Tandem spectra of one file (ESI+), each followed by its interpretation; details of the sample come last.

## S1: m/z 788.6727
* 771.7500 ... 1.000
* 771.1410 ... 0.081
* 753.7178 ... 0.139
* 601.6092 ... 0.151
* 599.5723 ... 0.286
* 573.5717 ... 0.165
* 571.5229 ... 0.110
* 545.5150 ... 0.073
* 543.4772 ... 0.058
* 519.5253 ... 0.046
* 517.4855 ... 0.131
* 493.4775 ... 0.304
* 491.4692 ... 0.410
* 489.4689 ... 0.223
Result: Composition C49H90NO6+; not identified further. This scan alone may not settle the call. Eluted at 25.4 min.

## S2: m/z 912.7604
* 603.5323 ... 0.251 [C39H71O4+]
* 601.5175 ... 1.000 [C39H69O4+]
* 575.5024 ... 0.048 [C37H67O4+]
* 339.2885 ... 0.124 [C21H39O3+]
* 337.2750 ... 0.073
* 265.2520 ... 0.118 [C18H33O+]
* 263.2361 ... 0.056 [C18H31O+]
* 184.0725 ... 0.135 [C9H12O4+•]
* 135.1164 ... 0.052 [C10H15+]
* 123.1167 ... 0.090 [C9H15+]
* 121.1010 ... 0.090 [C9H13+]
* 109.1007 ... 0.100 [C8H13+]
* 95.0851 ... 0.126 [C7H11+]
Result: Ion formula probably C57H102NO7+. Eluted at 26.2 min.

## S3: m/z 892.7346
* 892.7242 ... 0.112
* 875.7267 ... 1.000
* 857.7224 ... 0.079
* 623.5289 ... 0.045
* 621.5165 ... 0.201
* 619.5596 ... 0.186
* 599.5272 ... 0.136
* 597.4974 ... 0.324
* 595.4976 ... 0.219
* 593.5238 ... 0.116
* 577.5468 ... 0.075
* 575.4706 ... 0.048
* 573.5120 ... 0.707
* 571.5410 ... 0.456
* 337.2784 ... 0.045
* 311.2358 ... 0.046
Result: Ion formula probably C57H98NO6+. This scan alone may not settle the call. Eluted at 26.0 min.

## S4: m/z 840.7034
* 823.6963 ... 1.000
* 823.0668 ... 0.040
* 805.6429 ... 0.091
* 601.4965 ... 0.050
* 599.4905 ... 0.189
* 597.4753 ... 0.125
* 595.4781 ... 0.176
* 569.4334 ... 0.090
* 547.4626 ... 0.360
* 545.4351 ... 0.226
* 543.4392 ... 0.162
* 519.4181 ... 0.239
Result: Ion formula probably C53H94NO6+. Much of the strong signal is not assigned to this ion. Eluted at 25.8 min.

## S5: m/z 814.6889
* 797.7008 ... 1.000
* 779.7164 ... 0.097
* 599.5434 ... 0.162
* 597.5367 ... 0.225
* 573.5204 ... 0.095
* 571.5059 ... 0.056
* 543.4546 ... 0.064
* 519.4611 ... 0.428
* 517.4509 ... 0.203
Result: Ion formula probably C51H92NO6+. This scan alone may not settle the call. Eluted at 25.6 min.

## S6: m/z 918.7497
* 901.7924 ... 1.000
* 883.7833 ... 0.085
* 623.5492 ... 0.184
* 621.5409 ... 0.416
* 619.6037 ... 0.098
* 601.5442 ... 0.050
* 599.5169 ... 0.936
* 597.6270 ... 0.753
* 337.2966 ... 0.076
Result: Ion formula probably C59H100NO6+. Eluted at 26.1 min.

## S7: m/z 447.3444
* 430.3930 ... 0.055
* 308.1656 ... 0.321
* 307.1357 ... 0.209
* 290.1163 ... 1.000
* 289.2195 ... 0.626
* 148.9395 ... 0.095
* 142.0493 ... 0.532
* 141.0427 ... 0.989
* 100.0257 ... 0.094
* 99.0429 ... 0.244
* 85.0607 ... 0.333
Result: Ion formula probably C28H47O4+. This scan alone may not settle the call. Much of the strong signal is not assigned to this ion. Eluted at 25.7 min.

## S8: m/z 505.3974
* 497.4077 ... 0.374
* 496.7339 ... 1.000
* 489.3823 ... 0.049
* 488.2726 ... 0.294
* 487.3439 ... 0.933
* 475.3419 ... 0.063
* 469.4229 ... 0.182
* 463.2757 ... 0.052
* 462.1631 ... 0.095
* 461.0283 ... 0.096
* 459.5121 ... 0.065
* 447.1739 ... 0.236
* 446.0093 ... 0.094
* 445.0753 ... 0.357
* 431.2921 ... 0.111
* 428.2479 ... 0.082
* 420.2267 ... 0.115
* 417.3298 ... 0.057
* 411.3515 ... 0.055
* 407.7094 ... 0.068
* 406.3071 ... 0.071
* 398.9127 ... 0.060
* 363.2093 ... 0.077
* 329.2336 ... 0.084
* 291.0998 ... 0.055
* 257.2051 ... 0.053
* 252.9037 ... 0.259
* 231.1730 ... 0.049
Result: Ion formula probably C30H53N2O4+. This scan alone may not settle the call. Much of the strong signal is not assigned to this ion. Eluted at 25.3 min.

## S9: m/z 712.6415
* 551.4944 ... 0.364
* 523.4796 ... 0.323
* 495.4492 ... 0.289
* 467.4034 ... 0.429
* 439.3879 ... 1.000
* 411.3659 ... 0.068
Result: Composition C43H86NO6+; not identified further. Eluted at 25.8 min.

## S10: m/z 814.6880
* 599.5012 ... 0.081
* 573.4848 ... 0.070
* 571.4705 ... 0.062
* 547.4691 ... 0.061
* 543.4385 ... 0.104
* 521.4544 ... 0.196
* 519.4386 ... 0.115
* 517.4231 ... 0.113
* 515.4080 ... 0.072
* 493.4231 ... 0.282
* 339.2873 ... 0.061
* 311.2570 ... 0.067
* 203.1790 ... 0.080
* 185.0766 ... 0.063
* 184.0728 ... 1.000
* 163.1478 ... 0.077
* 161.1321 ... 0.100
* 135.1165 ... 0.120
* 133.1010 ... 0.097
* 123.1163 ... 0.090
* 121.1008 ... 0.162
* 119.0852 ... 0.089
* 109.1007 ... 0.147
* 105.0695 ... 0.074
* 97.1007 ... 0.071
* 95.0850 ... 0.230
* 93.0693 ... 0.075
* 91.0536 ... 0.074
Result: Fragments with one fitting formula: 163.1478 C12H19+, 161.1321 C12H17+, 135.1165 C10H15+, 133.1010 C10H13+, 123.1163 C9H15+, 121.1008 C9H13+, 119.0852 C9H11+, 109.1007 C8H13+, 105.0695 C8H9+, 97.1007 C7H13+, 95.0850 C7H11+, 93.0693 C7H9+, 91.0536 C7H7+. No formula scored well. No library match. Eluted at 25.7 min.

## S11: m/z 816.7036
* 799.6803 ... 1.000 [C51H91O6+ (NH3 lost)]
* 781.6797 ... 0.127
* 603.5486 ... 0.091
* 601.5243 ... 0.109
* 599.5427 ... 0.063
* 577.5070 ... 0.119
* 575.5098 ... 0.395
* 573.5037 ... 0.121
* 571.4850 ... 0.226
* 549.5114 ... 0.252
* 547.4856 ... 0.100
* 545.4799 ... 0.114 [C35H63NO3+•]
* 543.4489 ... 0.305
* 523.4769 ... 0.457
* 521.4976 ... 0.266
* 519.4760 ... 0.143 [C34H63O3+]
* 517.4388 ... 0.106
* 495.4594 ... 0.542
Result: Ion formula probably C51H94NO6+. Likely class: Glycerolipids. Confidence 0.87. Eluted at 26.3 min.

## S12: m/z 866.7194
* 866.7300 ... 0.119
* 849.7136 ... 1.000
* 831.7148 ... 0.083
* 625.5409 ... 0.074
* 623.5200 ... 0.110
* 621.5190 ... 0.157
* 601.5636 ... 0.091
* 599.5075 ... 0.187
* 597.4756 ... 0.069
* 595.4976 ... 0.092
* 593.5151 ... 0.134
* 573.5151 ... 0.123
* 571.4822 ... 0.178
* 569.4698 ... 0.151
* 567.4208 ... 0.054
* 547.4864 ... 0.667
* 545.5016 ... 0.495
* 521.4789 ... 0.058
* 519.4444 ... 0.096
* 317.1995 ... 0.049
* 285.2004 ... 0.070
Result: Ion formula probably C55H96NO6+. Eluted at 26.0 min.

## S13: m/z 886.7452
* 869.7865 ... 0.732
* 851.7893 ... 0.118
* 613.5479 ... 0.063
* 577.5912 ... 0.124 [C39H77O2+]
* 575.5756 ... 1.000 [C39H75O2+]
Result: Ion C55H100NO7+, likely [M+NH4]+ of C55H96O7; structure open. This scan alone may not settle the call. Confidence 0.83. Eluted at 26.2 min.

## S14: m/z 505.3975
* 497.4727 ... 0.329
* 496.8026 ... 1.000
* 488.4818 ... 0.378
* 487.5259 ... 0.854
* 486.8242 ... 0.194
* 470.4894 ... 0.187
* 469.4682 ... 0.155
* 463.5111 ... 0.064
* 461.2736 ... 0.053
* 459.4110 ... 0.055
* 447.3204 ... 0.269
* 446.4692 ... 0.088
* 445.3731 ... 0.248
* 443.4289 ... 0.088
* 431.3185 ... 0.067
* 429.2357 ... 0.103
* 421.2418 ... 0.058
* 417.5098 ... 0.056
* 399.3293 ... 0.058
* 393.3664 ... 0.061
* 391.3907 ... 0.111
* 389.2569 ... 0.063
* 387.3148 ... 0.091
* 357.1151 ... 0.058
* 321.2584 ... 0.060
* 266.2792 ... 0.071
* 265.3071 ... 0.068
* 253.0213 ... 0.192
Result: Composition C30H53N2O4+; not identified further. This scan alone may not settle the call. Much of the strong signal is not assigned to this ion. Eluted at 25.5 min.

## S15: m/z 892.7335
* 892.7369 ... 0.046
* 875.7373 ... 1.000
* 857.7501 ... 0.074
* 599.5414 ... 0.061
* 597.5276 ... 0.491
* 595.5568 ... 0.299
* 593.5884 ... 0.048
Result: Composition C57H98NO6+; not identified further. This scan alone may not settle the call. Eluted at 25.8 min.

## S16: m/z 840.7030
* 823.7038 ... 1.000 [C53H93NO5+•]
* 805.7015 ... 0.118
* 793.5099 ... 0.046
* 625.5319 ... 0.096
* 601.5299 ... 0.151
* 599.5273 ... 0.098
* 597.4933 ... 0.093
* 595.5807 ... 0.052 [C42H75O+]
* 575.5251 ... 0.294 [C37H69NO3+•]
* 573.4997 ... 0.336
* 571.5076 ... 0.051 [C38H67O3+]
* 569.4852 ... 0.103
* 567.4175 ... 0.117
* 547.4395 ... 0.054
* 545.4714 ... 0.083
* 543.5295 ... 0.099
* 541.4100 ... 0.072
* 521.4633 ... 0.595
* 519.4528 ... 0.292 [C37H59O+]
* 493.4178 ... 0.103
* 285.1762 ... 0.045
Result: Ion formula probably C53H94NO6+. Confidence 0.85. Eluted at 26.0 min.

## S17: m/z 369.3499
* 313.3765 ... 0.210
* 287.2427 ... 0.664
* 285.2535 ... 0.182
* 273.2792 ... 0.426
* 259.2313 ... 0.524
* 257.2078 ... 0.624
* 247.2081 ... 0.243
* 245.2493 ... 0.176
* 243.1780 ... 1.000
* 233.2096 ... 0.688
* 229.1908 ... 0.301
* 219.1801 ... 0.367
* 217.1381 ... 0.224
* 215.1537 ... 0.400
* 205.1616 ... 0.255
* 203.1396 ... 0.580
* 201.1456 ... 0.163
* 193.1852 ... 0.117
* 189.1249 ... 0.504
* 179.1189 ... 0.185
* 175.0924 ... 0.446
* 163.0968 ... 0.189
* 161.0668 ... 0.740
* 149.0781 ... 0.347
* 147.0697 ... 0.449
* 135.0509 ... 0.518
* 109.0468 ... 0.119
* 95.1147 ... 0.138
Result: Composition C27H45+; not identified further. This scan alone may not settle the call. Much of the strong signal is not assigned to this ion. Eluted at 25.6 min.

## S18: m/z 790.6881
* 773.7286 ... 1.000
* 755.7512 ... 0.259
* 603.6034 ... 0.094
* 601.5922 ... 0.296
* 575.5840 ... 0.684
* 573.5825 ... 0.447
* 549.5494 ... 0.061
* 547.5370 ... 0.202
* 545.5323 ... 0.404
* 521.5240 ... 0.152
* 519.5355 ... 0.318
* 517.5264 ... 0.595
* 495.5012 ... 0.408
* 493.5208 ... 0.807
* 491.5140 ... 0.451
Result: Composition C49H92NO6+; not identified further. This scan alone may not settle the call. Eluted at 26.0 min.

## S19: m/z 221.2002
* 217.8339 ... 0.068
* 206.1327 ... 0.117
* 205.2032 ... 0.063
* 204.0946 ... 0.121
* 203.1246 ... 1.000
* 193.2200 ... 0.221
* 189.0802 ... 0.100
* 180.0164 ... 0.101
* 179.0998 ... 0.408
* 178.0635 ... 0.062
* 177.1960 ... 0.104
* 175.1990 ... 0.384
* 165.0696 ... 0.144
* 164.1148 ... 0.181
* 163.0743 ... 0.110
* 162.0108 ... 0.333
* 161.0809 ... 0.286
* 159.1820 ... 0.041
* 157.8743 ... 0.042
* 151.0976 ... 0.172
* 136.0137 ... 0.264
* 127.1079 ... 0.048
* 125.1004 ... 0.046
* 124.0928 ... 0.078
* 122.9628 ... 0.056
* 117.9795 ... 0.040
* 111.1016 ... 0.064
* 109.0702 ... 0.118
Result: No formula scored well. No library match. Eluted at 25.6 min.

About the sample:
Instrument: LTQ Velos ETD
Run type: pooled QC
Method: LC-MS/MS lipidomics, positive mode
Data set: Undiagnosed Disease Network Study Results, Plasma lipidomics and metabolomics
